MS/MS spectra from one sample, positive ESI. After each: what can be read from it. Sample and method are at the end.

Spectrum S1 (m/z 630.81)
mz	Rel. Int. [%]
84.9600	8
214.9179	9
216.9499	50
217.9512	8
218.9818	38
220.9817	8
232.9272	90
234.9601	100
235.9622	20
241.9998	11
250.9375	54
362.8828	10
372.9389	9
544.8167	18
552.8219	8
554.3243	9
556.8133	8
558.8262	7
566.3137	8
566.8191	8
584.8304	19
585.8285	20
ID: Likely inorganic or metal-containing ion. (p = 0.65). Retention time: 142 s.

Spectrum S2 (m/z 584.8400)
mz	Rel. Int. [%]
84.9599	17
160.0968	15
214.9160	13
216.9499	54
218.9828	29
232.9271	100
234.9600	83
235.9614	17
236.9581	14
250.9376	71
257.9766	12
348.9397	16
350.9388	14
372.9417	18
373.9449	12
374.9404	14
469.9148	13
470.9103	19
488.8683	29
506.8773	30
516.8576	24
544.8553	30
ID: Likely inorganic or metal-containing ion. (p = 0.65). Retention time: 146 s.

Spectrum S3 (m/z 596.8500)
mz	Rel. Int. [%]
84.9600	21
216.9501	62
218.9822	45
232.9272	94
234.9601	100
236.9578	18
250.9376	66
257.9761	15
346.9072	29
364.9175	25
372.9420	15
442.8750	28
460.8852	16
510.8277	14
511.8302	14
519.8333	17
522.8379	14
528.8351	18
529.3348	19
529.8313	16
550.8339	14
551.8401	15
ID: Likely inorganic or metal-containing ion. (p = 0.65). Retention time: 143 s.

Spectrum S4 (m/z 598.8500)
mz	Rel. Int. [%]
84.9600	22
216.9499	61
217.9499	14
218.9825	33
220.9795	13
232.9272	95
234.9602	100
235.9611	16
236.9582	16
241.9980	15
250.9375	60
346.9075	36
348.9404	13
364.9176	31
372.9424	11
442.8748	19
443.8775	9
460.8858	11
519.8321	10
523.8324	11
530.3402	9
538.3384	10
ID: Likely inorganic or metal-containing ion. (p = 0.65). Retention time: 145 s.

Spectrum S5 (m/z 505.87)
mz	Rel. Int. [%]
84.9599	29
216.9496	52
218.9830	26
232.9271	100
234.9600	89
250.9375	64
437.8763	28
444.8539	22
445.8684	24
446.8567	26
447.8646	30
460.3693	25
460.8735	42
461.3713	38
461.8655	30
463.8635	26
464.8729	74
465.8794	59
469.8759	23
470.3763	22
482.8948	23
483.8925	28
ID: Likely inorganic or metal-containing ion. (p = 0.65). Retention time: 141 s.

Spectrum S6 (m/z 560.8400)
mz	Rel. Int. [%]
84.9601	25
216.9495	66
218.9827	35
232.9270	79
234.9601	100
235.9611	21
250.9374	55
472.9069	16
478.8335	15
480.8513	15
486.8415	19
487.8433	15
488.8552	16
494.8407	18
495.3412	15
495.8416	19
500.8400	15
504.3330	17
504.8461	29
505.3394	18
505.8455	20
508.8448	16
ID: Likely inorganic or metal-containing ion. (p = 0.65). Retention time: 141 s.

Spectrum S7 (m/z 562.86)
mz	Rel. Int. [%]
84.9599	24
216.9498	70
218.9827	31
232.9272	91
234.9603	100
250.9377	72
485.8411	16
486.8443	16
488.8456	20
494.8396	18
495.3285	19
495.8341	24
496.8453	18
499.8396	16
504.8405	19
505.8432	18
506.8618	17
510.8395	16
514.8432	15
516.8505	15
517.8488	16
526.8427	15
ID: Likely inorganic or metal-containing ion. (p = 0.65). Retention time: 141 s.

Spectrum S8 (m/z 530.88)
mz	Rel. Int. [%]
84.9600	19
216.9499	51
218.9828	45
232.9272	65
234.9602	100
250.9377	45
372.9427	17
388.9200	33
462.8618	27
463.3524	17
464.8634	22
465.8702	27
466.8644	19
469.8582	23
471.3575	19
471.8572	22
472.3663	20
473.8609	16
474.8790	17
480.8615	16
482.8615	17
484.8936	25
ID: Likely inorganic or metal-containing ion. (p = 0.65). Retention time: 143 s.

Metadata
Source: Nostoc punctiforme
Mass spectrometer: Q Exactive
Preparation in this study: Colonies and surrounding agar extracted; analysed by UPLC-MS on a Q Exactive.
Genotype: pks2 knockout
Strain: ATCC 29133 (PCC 73102)
Extract: agar surrounding colonies
Data set: Nostoc punctiforme ATCC 29133
